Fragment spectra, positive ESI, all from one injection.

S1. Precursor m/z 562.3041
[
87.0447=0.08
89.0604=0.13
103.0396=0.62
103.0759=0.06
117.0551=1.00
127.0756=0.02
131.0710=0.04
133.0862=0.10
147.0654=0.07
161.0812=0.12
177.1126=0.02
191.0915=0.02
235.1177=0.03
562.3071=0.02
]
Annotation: Tentatively COC(=O)COCCOCCOCCOCCOCCOCCOCCOCCOCCOCC(=O)O (C23H44O14, [M+NH4]+). Likely class: Carboxylic acids and derivatives. (p = 0.63). RT 3.5 min.
Peak formulas, by exact mass: 562.3071 precursor; 161.0812 C7H13O4+; 147.0654 C6H11O4+; 133.0862 C6H13O3+; 117.0551 C5H9O3+; 103.0759 C5H11O2+; 103.0396 C4H7O3+; 89.0604 C4H9O2+; 87.0447 C4H7O2+
Candidates for C23H44O14 [M+NH4]+, with the chance of each: COC(=O)COCCOCCOCCOCCOCCOCCOCCOCCOCCOCC(=O)O (0.63); something else (0.37)

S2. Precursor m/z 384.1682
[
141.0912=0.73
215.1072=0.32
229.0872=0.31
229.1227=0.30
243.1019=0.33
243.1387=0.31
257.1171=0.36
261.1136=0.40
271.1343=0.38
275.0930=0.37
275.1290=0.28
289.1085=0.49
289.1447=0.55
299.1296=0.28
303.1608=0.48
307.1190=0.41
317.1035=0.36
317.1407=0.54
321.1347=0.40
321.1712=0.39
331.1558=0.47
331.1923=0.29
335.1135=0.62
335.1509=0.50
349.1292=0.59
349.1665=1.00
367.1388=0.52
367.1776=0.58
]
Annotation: No annotation. RT 4.1 min.

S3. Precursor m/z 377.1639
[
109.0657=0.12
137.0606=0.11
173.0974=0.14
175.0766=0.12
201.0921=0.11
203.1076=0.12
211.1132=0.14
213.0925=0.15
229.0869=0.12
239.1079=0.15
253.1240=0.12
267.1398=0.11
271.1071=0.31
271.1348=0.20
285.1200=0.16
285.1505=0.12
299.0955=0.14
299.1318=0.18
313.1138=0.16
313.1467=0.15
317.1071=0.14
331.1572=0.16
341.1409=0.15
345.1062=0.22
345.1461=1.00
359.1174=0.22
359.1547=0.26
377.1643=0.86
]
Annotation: Reads as calcium adduct ion (CaC14H31N3O4S+). (p = 0.61). RT 3.5 min.

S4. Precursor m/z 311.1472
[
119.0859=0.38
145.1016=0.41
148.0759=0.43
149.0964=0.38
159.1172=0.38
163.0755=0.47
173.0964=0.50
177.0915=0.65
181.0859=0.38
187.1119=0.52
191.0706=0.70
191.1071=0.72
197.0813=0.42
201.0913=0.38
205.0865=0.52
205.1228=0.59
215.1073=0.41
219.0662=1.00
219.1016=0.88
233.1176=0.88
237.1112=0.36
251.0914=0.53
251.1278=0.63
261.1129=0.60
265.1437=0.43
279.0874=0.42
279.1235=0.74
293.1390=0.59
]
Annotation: Ion C16H23O6+, likely [M+H]+ of C16H22O6; structure open. (p = 0.95). RT 4.2 min.
Peak formulas, by exact mass: 293.1390 C16H21O5+ (H2O lost); 279.1235 C15H19O5+ (CH4O lost); 265.1437 C15H21O4+ (CH2O2 lost); 261.1129 C15H17O4+ (CH6O2 lost); 251.1278 C14H19O4+ (C2H4O2 lost); 251.0914 C13H15O5+ (C3H8O lost); 233.1176 C14H17O3+ (C2H6O3 lost); 219.1016 C13H15O3+ (C3H8O3 lost); 215.1073 C14H15O2+ (C2H8O4 lost); 205.1228 C13H17O2+ (C3H6O4 lost); 205.0865 C12H13O3+ (C4H10O3 lost); 201.0913 C13H13O2+ (C3H10O4 lost); 197.0813 C10H13O4+ (C6H10O2 lost); 191.1071 C12H15O2+ (C4H8O4 lost); 191.0706 C11H11O3+ (C5H12O3 lost); 187.1119 C13H15O+ (C3H8O5 lost); 181.0859 C10H13O3+ (C6H10O3 lost); 177.0915 C11H13O2+ (C5H10O4 lost); 173.0964 C12H13O+ (C4H10O5 lost); 163.0755 C10H11O2+ (C6H12O4 lost); 159.1172 C12H15+ (C4H8O6 lost); 149.0964 C10H13O+ (C6H10O5 lost); 145.1016 C11H13+ (C5H10O6 lost); 119.0859 C9H11+ (C7H12O6 lost)

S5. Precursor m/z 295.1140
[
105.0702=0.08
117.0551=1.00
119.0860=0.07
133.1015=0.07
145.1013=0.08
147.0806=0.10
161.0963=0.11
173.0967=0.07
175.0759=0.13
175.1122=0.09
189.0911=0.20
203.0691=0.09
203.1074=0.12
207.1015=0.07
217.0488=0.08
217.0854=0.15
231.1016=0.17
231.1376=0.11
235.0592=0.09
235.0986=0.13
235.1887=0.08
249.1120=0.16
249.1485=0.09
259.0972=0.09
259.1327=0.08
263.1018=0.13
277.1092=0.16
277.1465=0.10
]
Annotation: Best ion formula, uncertain: C13H20NaO6+. Another ion of the same compound would help confirm this. (p = 0.68). RT 3.3 min.
Peak formulas, by exact mass: 249.1120 C12H18NaO4+ (CH2O2 lost); 235.0986 C13H15O4+ (H5NaO2 lost); 235.0592 C10H12NaO5+ (C3H8O lost); 217.0854 C11H14NaO3+ (C2H6O3 lost); 207.1015 C12H15O3+ (CH5NaO3 lost); 203.1074 C13H15O2+ (H5NaO4 lost); 203.0691 C10H12NaO3+ (C3H8O3 lost); 189.0911 C12H13O2+ (CH7NaO4 lost); 175.1122 C12H15O+ (CH5NaO5 lost); 175.0759 C11H11O2+ (C2H9NaO4 lost); 173.0967 C12H13O+ (CH7NaO5 lost); 161.0963 C11H13O+ (C2H7NaO5 lost); 147.0806 C10H11O+ (C3H9NaO5 lost); 145.1013 C11H13+ (C2H7NaO6 lost); 133.1015 C10H13+ (C3H7NaO6 lost); 119.0860 C9H11+ (C4H9NaO6 lost); 117.0551 C5H9O3+ (C8H11NaO3 lost); 105.0702 C8H9+ (C5H11NaO6 lost)

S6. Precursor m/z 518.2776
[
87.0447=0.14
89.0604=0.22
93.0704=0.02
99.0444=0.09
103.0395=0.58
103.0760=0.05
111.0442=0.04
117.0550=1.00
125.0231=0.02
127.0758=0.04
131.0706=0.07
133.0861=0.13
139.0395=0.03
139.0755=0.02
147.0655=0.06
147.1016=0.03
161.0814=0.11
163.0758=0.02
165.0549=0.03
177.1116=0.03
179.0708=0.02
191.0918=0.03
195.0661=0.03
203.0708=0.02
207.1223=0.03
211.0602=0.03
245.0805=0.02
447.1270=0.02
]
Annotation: Tentatively COC(=O)COCCOCCOCCOCCOCCOCCOCCOCCOCC(=O)O (C21H40O13, [M+NH4]+). Likely class: Carboxylic acids and derivatives. (p = 0.64). RT 3.5 min.
Peak formulas, by exact mass: 161.0814 C7H13O4+; 147.0655 C6H11O4+; 133.0861 C6H13O3+; 131.0706 C6H11O3+; 127.0758 C7H11O2+; 117.0550 C5H9O3+; 103.0760 C5H11O2+; 103.0395 C4H7O3+; 99.0444 C5H7O2+; 89.0604 C4H9O2+; 87.0447 C4H7O2+
Candidates for C21H40O13 [M+NH4]+, with the chance of each: COC(=O)COCCOCCOCCOCCOCCOCCOCCOCCOCC(=O)O (0.64); something else (0.36)

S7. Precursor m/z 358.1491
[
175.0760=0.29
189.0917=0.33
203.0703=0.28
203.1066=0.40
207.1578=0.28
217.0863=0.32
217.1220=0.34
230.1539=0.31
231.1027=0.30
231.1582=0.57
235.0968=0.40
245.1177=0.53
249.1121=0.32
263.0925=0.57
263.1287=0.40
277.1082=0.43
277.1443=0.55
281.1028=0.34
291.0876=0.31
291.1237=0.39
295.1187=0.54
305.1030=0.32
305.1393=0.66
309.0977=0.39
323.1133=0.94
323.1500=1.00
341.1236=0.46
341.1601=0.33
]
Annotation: Composition C16H24NO8+; not identified further. (p = 1.00). RT 3.6 min.
Peak formulas, by exact mass: 341.1236 C16H21O8+ (NH3 lost); 323.1133 C16H19O7+ (H2O + NH3 lost); 309.0977 C15H17O7+ (CH7NO lost); 305.1030 C16H17O6+ (2 H2O + NH3 lost); 295.1187 C15H19O6+ (CH5NO2 lost); 291.0876 C15H15O6+ (CH9NO2 lost); 281.1028 C14H17O6+ (C2H7NO2 lost); 277.1082 C15H17O5+ (CH7NO3 lost); 263.1287 C15H19O4+ (CH5NO4 lost); 263.0925 C14H15O5+ (C2H9NO3 lost); 249.1121 C14H17O4+ (C2H7NO4 lost); 245.1177 C15H17O3+ (CH7NO5 lost); 235.0968 C13H15O4+ (C3H9NO4 lost); 231.1027 C14H15O3+ (C2H9NO5 lost); 217.0863 C13H13O3+ (C3H11NO5 lost); 203.1066 C13H15O2+ (C3H9NO6 lost); 189.0917 C12H13O2+ (C4H11NO6 lost); 175.0760 C11H11O2+ (C5H13NO6 lost)

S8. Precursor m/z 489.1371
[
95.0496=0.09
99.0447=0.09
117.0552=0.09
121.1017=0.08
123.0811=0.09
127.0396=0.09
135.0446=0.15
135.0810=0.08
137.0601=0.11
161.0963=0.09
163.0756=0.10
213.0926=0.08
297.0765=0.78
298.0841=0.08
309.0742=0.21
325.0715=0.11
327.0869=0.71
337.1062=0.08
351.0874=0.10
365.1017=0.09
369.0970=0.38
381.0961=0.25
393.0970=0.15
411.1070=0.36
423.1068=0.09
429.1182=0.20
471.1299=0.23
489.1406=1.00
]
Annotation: Ion C24H25O11+, likely [M+H]+ of C24H24O11; structure open. This scan alone may not settle the call. (p = 0.89). RT 4.0 min.
Peak formulas, by exact mass: 489.1406 precursor; 471.1299 C24H23O10+ (H2O lost); 429.1182 C22H21O9+ (C2H4O2 lost); 393.0970 C22H17O7+ (C2H8O4 lost); 369.0970 C20H17O7+ (C4H8O4 lost); 351.0874 C20H15O6+ (C4H10O5 lost); 327.0869 C18H15O6+ (C6H10O5 lost); 325.0715 C18H13O6+ (C6H12O5 lost); 298.0841 C17H14O5+•; 297.0765 C17H13O5+ (C7H12O6 lost); 213.0926 C14H13O2+; 163.0756 C10H11O2+; 161.0963 C11H13O+; 137.0601 C8H9O2+; 135.0810 C9H11O+; 135.0446 C8H7O2+; 127.0396 C6H7O3+; 123.0811 C8H11O+; 121.1017 C9H13+; 117.0552 C5H9O3+; 99.0447 C5H7O2+; 95.0496 C6H7O+
Candidates for C24H24O11 [M+H]+, with the chance of each: COc1ccc(-c2cc(=O)c3c(O)cc(O)c(C4OC(CO)C(O)C(O)C4OC(C)=O)c3o2)cc1 (in silico) (0.12); something else (0.88)

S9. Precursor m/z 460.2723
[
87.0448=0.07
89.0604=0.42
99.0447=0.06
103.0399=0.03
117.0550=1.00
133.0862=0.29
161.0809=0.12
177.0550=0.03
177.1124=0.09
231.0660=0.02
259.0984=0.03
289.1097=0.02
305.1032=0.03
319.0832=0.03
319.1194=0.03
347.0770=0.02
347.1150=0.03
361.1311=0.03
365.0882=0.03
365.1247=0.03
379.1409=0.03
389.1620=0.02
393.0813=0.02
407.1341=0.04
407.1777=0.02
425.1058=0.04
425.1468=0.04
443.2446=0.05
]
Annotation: Tentatively COC(=O)COCCOCCOCCOCCOCCOCCOCCOCCO (C19H38O11, [M+NH4]+). (p = 0.53). RT 3.3 min.
Peak formulas, by exact mass: 177.1124 C8H17O4+; 161.0809 C7H13O4+; 133.0862 C6H13O3+; 117.0550 C5H9O3+; 99.0447 C5H7O2+; 89.0604 C4H9O2+; 87.0448 C4H7O2+
Candidates for C19H38O11 [M+NH4]+, with the chance of each: COC(=O)COCCOCCOCCOCCOCCOCCOCCOCCO (0.53); O=C(O)CCOCCOCCOCCOCCOCCOCCOCCOCCO (0.15); something else (0.32)

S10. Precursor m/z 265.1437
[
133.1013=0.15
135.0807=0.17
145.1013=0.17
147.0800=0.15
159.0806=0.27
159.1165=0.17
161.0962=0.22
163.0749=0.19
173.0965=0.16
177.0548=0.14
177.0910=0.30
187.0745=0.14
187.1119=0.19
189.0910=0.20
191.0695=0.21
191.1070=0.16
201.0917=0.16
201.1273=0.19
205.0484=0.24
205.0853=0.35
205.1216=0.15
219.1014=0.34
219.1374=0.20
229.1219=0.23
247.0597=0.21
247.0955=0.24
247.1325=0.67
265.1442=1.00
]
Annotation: Composition C15H21O4+; not identified further. This scan alone may not settle the call. (p = 0.98). RT 3.3 min.
Peak formulas, by exact mass: 265.1442 precursor; 219.1014 C13H15O3+ (C2H6O lost); 201.1273 C14H17O+ (CH2O2 + H2O lost); 201.0917 C13H13O2+ (C2H8O2 lost); 191.1070 C12H15O2+ (C3H6O2 lost); 189.0910 C12H13O2+ (C3H8O2 lost); 187.1119 C13H15O+ (C2H6O3 lost); 177.0910 C11H13O2+ (C4H8O2 lost); 177.0548 C10H9O3+ (C5H12O lost); 173.0965 C12H13O+ (C3H8O3 lost); 161.0962 C11H13O+ (C4H8O3 lost); 159.1165 C12H15+ (C3H6O4 lost); 159.0806 C11H11O+ (C4H10O3 lost); 145.1013 C11H13+ (C4H8O4 lost); 135.0807 C9H11O+ (C6H10O3 lost); 133.1013 C10H13+ (C5H8O4 lost)

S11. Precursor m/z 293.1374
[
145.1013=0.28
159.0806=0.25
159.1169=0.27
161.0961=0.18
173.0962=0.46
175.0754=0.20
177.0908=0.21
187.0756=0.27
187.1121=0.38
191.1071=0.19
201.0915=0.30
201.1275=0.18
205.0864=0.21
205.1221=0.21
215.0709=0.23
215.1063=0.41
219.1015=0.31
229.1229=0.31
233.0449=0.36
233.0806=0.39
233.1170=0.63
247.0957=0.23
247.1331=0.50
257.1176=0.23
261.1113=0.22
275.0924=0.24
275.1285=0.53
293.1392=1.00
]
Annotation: Composition C16H21O5+; not identified further. (p = 0.99). RT 3.8 min.
Peak formulas, by exact mass: 293.1392 precursor; 275.1285 C16H19O4+ (H2O lost); 257.1176 C16H17O3+ (2 H2O lost); 247.1331 C15H19O3+ (CH2O2 lost); 229.1229 C15H17O2+ (CH2O2 + H2O lost); 219.1015 C13H15O3+ (C3H6O2 lost); 215.0709 C13H11O3+ (C3H10O2 lost); 205.0864 C12H13O3+ (C4H8O2 lost); 201.1275 C14H17O+ (C2H4O4 lost); 201.0915 C13H13O2+ (C3H8O3 lost); 191.1071 C12H15O2+ (C4H6O3 lost); 187.1121 C13H15O+ (C3H6O4 lost); 187.0756 C12H11O2+ (C4H10O3 lost); 177.0908 C11H13O2+ (C5H8O3 lost); 175.0754 C11H11O2+ (C5H10O3 lost); 173.0962 C12H13O+ (C4H8O4 lost); 161.0961 C11H13O+ (C5H8O4 lost); 159.1169 C12H15+ (C4H6O5 lost); 159.0806 C11H11O+ (C5H10O4 lost); 145.1013 C11H13+ (C5H8O5 lost)

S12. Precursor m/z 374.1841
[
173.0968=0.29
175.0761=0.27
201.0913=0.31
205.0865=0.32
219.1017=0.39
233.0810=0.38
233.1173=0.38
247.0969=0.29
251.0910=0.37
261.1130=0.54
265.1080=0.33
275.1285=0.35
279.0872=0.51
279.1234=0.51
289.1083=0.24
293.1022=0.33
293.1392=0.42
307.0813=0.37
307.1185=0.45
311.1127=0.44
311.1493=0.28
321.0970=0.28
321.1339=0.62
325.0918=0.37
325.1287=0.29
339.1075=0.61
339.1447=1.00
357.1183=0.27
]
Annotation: Reads as metal adduct ion. (p = 0.68). RT 3.5 min.

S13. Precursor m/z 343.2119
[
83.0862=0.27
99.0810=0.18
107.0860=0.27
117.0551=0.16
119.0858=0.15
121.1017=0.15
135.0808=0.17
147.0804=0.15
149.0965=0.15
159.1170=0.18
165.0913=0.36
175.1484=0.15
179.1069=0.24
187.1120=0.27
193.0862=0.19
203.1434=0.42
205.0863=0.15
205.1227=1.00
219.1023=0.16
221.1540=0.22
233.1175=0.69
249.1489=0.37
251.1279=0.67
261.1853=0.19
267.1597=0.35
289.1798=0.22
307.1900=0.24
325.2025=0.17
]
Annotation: Best ion formula, uncertain: C18H31O6+. (p = 0.81). RT 3.8 min.
Peak formulas, by exact mass: 325.2025 C18H29O5+ (H2O lost); 289.1798 C18H25O3+ (3 H2O lost); 267.1597 C15H23O4+ (C3H8O2 lost); 261.1853 C17H25O2+ (CH6O4 lost); 249.1489 C15H21O3+ (C3H10O3 lost); 221.1540 C14H21O2+ (C4H10O4 lost); 187.1120 C13H15O+ (C5H16O5 lost); 179.1069 C11H15O2+ (C7H16O4 lost); 175.1484 C13H19+ (C5H12O6 lost); 165.0913 C10H13O2+ (C8H18O4 lost); 159.1170 C12H15+ (C6H16O6 lost); 149.0965 C10H13O+ (C8H18O5 lost); 147.0804 C10H11O+ (C8H20O5 lost); 135.0808 C9H11O+; 121.1017 C9H13+; 119.0858 C9H11+; 117.0551 C5H9O3+; 107.0860 C8H11+; 99.0810 C6H11O+; 83.0862 C6H11+

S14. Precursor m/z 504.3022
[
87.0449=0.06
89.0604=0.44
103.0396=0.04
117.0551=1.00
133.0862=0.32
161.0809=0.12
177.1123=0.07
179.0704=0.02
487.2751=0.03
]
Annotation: [M+NH4]+ of C21H42O12, probably COC(=O)COCCOCCOCCOCCOCCOCCOCCOCCOCCO. (p = 0.77). RT 3.4 min.
Peak formulas, by exact mass: 177.1123 C8H17O4+ from *CCOCCOCCOCCO; 161.0809 C7H13O4+; 133.0862 C6H13O3+ from *CCOCCOCCO; 117.0551 C5H9O3+; 89.0604 C4H9O2+ from *CCOCCO; 87.0449 C4H7O2+
Candidates for C21H42O12 [M+NH4]+, with the chance of each: COC(=O)COCCOCCOCCOCCOCCOCCOCCOCCOCCO (0.77); something else (0.23)

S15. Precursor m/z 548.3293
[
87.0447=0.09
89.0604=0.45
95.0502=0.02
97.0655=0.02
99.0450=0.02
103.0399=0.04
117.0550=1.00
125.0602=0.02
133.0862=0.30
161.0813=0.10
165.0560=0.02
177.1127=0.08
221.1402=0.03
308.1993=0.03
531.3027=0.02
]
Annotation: [M+NH4]+ of C23H46O13, probably COC(=O)COCCOCCOCCOCCOCCOCCOCCOCCOCCOCCO. (p = 0.72). RT 3.4 min.
Peak formulas, by exact mass: 177.1127 C8H17O4+ from *CCOCCOCCOCCO; 161.0813 C7H13O4+; 133.0862 C6H13O3+ from *CCOCCOCCO; 117.0550 C5H9O3+; 103.0399 C4H7O3+; 89.0604 C4H9O2+ from *CCOCCO; 87.0447 C4H7O2+
Candidates for C23H46O13 [M+NH4]+, with the chance of each: COC(=O)COCCOCCOCCOCCOCCOCCOCCOCCOCCOCCO (0.72); O=C(O)CCOCCOCCOCCOCCOCCOCCOCCOCCOCCOCCO (0.04); something else (0.24)

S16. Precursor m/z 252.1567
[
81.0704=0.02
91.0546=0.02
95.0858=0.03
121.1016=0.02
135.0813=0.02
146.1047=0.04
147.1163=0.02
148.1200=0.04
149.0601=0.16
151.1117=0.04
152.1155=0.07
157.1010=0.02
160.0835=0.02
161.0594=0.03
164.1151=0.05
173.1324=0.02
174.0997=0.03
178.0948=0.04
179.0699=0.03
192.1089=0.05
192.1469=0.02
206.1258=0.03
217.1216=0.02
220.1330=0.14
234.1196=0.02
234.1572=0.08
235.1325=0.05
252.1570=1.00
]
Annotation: Composition C12H23NNaO3+; not identified further. Another ion of the same compound would help confirm this. RT 4.4 min.

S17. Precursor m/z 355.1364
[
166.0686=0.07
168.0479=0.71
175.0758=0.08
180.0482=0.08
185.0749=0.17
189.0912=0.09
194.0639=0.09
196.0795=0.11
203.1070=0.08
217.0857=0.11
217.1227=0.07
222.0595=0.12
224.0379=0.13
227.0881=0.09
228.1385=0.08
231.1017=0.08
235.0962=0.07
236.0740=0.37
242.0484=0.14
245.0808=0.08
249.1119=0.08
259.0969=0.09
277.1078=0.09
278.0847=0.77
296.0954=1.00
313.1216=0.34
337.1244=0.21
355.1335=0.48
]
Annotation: Unknown. RT 3.6 min.

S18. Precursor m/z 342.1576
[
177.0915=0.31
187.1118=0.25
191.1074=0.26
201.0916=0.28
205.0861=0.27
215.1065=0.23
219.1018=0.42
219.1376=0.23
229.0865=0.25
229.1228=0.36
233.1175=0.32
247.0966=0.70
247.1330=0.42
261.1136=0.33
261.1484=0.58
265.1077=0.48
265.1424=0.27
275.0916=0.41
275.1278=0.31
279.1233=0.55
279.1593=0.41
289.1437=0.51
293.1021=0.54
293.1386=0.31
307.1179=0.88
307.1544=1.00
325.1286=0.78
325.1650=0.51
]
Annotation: No annotation. RT 3.9 min.

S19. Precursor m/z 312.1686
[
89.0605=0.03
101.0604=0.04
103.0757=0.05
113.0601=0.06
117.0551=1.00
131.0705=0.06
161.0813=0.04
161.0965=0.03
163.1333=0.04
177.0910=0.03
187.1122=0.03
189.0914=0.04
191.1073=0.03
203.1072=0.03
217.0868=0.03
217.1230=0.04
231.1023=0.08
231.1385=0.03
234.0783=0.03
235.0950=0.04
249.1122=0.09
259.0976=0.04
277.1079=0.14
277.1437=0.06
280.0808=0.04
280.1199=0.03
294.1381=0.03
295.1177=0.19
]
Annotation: By mass alone: 117.0551 C5H9O3+, 113.0601 C6H9O2+, 103.0757 C5H11O2+. RT 3.4 min.

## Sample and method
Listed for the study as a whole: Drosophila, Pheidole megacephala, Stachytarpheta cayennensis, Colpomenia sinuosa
Mass spectrometer: Q Exactive
Preparation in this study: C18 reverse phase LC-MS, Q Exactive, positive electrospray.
Extract: methanol (100%)
Latitude and longitude as deposited: 21.63 N, 158.05 W
Method: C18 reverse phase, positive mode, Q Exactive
Material: seawater dissolved organic matter
Project: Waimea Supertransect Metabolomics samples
